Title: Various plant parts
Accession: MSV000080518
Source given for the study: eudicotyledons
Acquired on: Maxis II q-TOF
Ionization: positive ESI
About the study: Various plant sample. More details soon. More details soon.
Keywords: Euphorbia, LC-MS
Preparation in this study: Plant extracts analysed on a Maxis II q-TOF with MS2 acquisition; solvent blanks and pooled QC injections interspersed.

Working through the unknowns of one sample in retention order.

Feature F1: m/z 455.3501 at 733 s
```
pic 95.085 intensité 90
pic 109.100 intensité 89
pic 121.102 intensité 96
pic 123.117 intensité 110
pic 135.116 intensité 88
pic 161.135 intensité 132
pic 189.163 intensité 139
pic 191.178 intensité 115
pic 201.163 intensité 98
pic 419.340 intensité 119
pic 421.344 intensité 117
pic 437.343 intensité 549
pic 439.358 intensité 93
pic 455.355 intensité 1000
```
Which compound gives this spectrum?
Ion C30H47O3+, likely [M+H]+ of C30H46O3; structure open.
Peak assignments: 95.085: C7H11+; 109.100: C8H13+; 189.163: C14H21+; 191.178: C14H23+; 201.163: C15H21+; 437.343: C30H45O2+; 455.355: precursor

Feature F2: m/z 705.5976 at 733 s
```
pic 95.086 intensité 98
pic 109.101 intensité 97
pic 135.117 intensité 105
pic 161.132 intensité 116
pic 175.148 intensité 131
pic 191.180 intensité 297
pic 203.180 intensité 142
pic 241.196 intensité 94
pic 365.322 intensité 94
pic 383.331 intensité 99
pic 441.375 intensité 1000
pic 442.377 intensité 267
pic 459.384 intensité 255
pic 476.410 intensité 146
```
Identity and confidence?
Low-mass fragments fit 95.086 C7H11+. No confident formula. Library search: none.

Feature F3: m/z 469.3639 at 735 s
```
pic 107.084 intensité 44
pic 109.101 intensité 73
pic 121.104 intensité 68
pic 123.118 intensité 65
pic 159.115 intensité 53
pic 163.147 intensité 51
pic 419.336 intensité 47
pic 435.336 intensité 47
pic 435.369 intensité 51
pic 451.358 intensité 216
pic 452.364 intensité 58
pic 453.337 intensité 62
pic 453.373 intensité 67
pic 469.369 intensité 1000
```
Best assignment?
Tentative composition C31H49O3+.
Peak assignments: 107.084: C8H11+; 109.101: C8H13+; 451.358: C31H47O2+; 453.337: C30H45O3+; 469.369: precursor

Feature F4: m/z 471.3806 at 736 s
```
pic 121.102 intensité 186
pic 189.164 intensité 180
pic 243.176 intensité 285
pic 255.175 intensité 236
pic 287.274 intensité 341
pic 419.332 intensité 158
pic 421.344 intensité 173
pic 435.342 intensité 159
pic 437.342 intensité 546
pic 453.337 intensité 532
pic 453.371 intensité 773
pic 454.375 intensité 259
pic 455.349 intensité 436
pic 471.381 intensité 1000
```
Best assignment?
Tentative composition C31H51O3+.
Peak assignments: 189.164: C14H21+; 243.176: C17H23O+; 255.175: C18H23O+; 287.274: C21H35+; 419.332: C30H43O+; 421.344: C30H45O+; 437.342: C30H45O2+; 453.371: C31H49O2+; 455.349: C30H47O3+; 471.381: precursor

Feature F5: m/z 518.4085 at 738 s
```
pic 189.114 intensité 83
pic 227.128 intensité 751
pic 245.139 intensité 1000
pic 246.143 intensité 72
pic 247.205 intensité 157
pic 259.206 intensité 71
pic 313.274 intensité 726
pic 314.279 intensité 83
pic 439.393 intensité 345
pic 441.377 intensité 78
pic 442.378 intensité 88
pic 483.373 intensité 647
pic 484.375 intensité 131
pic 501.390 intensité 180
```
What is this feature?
Tentative composition C28H56NO7+.
Peak assignments: 227.128: C12H19O4+; 245.139: C12H21O5+; 247.205: C17H27O+; 259.206: C18H27O+; 313.274: C19H37O3+

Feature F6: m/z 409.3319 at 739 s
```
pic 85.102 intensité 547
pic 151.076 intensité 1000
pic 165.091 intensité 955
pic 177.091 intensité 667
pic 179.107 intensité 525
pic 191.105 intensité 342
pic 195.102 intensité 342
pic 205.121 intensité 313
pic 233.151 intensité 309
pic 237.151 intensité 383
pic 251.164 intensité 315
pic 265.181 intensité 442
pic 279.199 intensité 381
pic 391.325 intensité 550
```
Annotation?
Candidate ion formulas, none certain: C25H45O4+ (score 0.69, explains 68%). Top candidate: [M+H]+ of C25H44O4. Under C25H45O4+: assigned ions: 265.181 C16H25O3+, 251.164 C15H23O3+, 205.121 C13H17O2+, 195.102 C11H15O3+, 191.105 C12H15O2+, 179.107 C11H15O2+, 177.091 C11H13O2+, 165.091 C10H13O2+, 151.076 C9H11O2+, 85.102 C6H13+. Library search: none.

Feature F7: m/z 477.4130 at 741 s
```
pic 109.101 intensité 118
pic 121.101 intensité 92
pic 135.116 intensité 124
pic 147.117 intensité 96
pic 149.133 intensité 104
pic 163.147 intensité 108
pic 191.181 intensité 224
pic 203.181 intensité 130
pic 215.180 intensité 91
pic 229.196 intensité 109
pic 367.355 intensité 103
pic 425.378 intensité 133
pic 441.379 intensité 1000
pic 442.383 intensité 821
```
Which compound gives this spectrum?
Ion C30H54NO3+, likely [M+NH4]+ of C30H50O3; structure open. The selected precursor is its M+1 isotope peak.

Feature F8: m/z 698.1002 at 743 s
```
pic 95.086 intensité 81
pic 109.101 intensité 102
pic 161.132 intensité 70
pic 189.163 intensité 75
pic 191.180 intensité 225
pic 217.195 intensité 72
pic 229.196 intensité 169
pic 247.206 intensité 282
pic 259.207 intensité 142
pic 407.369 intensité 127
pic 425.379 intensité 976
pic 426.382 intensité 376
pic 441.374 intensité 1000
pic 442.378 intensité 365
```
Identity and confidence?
Low-mass fragments fit 95.086 C7H11+. No confident formula. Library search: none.

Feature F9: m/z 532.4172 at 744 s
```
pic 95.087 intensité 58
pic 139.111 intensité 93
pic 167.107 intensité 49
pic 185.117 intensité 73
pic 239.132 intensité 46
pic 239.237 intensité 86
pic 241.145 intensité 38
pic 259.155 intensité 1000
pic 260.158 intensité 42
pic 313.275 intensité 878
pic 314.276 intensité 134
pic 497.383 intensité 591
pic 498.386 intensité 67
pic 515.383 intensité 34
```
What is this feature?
Tentative composition C29H58NO7+. Another ion of the same compound would help confirm this.
Peak assignments: 95.087: C7H11+; 139.111: C9H15O+; 167.107: C10H15O2+; 185.117: C10H17O3+; 239.237: C16H31O+; 259.155: C13H23O5+; 313.275: C19H37O3+; 497.383: C29H53O6+

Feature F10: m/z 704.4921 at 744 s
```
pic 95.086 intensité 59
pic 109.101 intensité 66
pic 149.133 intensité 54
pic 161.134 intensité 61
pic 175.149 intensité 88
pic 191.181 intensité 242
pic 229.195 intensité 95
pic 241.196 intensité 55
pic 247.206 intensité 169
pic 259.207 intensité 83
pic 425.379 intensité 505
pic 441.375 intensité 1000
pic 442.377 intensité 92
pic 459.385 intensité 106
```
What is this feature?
Ion C37H70NO11+, likely [M+NH4]+ of C37H66O11; structure open.

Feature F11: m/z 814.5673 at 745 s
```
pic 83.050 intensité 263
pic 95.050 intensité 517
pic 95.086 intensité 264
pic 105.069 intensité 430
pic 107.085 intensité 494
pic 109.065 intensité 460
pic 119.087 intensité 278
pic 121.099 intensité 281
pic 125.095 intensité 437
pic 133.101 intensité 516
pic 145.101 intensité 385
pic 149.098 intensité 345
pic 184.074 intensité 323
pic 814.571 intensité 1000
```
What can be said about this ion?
Low-mass fragments fit 95.086 C7H11+. No confident formula. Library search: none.

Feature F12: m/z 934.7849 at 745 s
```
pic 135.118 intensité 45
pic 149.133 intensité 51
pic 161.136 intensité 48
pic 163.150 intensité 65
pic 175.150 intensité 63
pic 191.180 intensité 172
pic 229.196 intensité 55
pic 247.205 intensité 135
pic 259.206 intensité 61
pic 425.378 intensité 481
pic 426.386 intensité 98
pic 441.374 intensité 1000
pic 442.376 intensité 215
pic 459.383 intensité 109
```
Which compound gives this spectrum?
No confident formula. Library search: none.

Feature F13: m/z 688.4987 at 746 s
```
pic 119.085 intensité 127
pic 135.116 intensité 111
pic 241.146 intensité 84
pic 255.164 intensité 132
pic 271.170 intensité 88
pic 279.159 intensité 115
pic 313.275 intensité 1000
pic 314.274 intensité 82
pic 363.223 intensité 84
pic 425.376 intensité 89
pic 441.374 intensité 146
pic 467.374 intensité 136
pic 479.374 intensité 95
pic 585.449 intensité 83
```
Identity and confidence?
No confident formula. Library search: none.

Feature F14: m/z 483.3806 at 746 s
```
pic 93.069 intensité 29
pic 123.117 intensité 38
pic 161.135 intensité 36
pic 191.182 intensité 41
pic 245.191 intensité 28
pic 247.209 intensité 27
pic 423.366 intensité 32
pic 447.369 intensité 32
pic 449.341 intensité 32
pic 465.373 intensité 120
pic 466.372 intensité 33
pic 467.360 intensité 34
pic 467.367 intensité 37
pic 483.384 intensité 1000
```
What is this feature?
Tentative composition C32H51O3+. This scan alone may not settle the call.

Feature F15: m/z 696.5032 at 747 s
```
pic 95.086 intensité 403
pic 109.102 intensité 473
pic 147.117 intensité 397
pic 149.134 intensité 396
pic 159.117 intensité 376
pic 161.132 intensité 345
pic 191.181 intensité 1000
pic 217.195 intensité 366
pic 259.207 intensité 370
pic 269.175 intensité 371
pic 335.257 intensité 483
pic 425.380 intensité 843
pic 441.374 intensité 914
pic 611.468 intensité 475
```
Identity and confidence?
Low-mass fragments fit 109.102 C8H13+. Candidate ion formulas, none certain: C39H70NO9+ (score 0.22, explains 100%). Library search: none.

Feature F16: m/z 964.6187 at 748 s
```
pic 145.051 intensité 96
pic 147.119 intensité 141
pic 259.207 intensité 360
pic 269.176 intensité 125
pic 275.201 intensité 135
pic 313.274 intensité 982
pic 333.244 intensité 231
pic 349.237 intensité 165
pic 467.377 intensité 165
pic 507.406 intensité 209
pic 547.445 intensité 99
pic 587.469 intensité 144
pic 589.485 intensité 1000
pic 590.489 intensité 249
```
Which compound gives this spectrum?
No confident formula. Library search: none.

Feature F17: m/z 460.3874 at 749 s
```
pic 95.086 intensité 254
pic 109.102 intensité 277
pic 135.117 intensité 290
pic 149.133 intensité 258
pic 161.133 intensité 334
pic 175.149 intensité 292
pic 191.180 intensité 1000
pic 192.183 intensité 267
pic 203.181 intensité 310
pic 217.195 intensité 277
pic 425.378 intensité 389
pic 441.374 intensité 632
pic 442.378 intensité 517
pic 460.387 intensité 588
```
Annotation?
Losses from the precursor: H2O to 442.378. Candidate ion formulas, none certain: C28H50N3O2+ (score 0.60, explains 88%). Top candidate: [M+H]+ of C28H49N3O2. Under C28H50N3O2+: main product ions: 442.378 C28H48N3O+, 217.195 C16H25+, 203.181 C15H23+, 191.180 C14H23+, 109.102 C8H13+, 95.086 C7H11+. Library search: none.

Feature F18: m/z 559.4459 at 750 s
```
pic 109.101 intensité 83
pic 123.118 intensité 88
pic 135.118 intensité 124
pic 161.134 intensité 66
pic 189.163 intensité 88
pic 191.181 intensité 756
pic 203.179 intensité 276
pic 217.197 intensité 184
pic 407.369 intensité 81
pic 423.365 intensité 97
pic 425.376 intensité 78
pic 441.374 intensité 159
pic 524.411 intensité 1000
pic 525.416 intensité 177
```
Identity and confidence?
Ion C34H59N2O4+, likely [M+NH4]+ of C34H55NO4; structure open.
Peak assignments: 109.101: C8H13+; 189.163: C14H21+; 191.181: C14H23+; 203.179: C15H23+; 217.197: C16H25+; 407.369: C30H47+; 423.365: C30H47O+; 441.374: C30H49O2+; 524.411: C34H54NO3+

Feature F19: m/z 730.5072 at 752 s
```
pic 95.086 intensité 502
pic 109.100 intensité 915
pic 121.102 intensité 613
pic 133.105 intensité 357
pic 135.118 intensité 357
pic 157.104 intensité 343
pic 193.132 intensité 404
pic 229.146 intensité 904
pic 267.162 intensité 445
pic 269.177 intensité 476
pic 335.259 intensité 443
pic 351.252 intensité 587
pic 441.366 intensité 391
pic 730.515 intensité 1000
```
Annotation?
Tentative composition C39H72NO11+. This scan alone may not settle the call.
Peak assignments: 95.086: C7H11+; 109.100: C8H13+; 335.259: C21H35O3+; 351.252: C21H35O4+; 730.515: precursor

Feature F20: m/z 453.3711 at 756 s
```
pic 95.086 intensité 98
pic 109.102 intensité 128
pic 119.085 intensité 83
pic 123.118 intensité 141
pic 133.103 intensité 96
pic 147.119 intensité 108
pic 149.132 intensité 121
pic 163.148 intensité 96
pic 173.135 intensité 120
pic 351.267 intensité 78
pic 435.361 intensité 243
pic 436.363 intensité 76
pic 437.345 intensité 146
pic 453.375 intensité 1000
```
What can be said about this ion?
Tentative composition C31H49O2+.
Peak assignments: 95.086: C7H11+; 109.102: C8H13+; 119.085: C9H11+; 351.267: C25H35O+; 435.361: C31H47O+; 437.345: C30H45O2+; 453.375: precursor

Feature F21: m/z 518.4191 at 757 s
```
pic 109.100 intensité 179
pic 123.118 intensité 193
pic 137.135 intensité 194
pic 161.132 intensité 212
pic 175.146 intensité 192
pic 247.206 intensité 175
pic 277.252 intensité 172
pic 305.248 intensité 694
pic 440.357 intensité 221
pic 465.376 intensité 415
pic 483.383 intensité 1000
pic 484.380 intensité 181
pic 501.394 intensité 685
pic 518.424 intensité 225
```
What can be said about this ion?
Ion C32H56NO4+, likely [M+NH4]+ of C32H52O4; structure open.
Peak assignments: 109.100: C8H13+; 247.206: C17H27O+; 277.252: C19H33O+; 305.248: C20H33O2+; 465.376: C32H49O2+; 483.383: C32H51O3+; 484.380: C31H50NO3+; 501.394: C32H53O4+; 518.424: precursor

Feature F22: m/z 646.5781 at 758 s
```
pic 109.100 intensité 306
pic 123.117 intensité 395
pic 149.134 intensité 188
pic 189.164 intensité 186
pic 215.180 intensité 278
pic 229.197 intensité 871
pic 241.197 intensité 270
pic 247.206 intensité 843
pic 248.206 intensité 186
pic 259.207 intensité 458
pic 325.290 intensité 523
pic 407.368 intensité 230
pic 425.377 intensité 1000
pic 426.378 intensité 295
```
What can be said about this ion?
No confident formula. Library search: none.

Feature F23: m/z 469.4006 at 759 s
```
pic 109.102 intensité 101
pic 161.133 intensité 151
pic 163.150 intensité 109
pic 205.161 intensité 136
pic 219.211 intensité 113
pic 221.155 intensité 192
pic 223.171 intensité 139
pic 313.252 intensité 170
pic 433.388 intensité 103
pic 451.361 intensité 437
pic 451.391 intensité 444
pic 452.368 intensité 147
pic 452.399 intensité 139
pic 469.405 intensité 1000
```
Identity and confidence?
Tentative composition C32H53O2+. This scan alone may not settle the call.
Peak assignments: 109.102: C8H13+; 205.161: C14H21O+; 219.211: C16H27+; 221.155: C14H21O2+; 223.171: C14H23O2+; 313.252: C22H33O+; 451.391: C32H51O+; 469.405: precursor
Candidates for C32H52O2 [M+H]+, with the chance of each: beta-amyrin acetate, CC(=O)OC1CCC2(C)C(CCC3(C)C2CC=C2C4CC(C)(C)CCC4(C)CCC23C)C1(C)C, p=5%; CC(=O)OC1CCC2(C)C(CCC3(C)C2CC=C2C4C(C)C(C)CCC4(C)CCC23C)C1(C)C, p=5%; something else, p=90%

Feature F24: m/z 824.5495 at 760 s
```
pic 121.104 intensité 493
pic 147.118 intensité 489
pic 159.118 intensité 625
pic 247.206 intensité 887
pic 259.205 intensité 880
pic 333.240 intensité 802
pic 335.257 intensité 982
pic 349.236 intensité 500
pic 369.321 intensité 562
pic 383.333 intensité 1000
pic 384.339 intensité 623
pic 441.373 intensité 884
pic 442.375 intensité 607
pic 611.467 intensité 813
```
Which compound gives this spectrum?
No confident formula. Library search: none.

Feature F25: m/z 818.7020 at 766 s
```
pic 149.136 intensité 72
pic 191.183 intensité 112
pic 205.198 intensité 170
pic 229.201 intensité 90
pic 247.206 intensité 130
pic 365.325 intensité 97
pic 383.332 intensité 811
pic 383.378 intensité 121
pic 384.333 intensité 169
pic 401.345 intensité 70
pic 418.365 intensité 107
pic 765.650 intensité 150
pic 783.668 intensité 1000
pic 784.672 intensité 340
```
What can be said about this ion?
Tentative composition C54H92NO4+. Another ion of the same compound would help confirm this.
Peak assignments: 247.206: C17H27O+; 383.332: C27H43O+; 401.345: C27H45O2+; 418.365: C27H48NO2+; 765.650: C54H85O2+; 783.668: C54H87O3+

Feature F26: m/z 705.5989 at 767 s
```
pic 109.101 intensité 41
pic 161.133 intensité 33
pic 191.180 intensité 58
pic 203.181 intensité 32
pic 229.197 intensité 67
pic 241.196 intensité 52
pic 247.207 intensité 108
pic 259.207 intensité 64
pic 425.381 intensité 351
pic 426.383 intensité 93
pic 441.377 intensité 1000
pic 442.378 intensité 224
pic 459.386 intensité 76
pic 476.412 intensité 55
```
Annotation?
Tentative composition C44H81O6+. Another ion of the same compound would help confirm this. Much of the strong signal is not assigned to this ion.

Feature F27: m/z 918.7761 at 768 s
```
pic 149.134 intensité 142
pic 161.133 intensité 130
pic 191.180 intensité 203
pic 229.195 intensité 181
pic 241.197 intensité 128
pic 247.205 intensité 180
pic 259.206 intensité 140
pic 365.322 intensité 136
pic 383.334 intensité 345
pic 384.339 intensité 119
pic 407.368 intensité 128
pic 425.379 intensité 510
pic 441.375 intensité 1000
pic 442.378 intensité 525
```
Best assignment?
No confident formula. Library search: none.

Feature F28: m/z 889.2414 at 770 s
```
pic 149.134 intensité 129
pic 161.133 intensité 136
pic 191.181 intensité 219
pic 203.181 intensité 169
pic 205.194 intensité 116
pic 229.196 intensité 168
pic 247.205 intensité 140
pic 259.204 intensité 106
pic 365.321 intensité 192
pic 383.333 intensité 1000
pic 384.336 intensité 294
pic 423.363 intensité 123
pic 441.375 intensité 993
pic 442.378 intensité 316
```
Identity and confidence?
No confident formula. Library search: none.

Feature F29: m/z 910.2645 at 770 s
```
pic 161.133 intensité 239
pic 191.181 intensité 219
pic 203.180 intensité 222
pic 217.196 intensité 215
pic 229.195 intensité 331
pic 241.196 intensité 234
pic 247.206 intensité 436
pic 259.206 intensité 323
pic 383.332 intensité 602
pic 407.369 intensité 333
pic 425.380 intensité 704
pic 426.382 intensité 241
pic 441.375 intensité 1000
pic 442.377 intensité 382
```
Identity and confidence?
No confident formula. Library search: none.
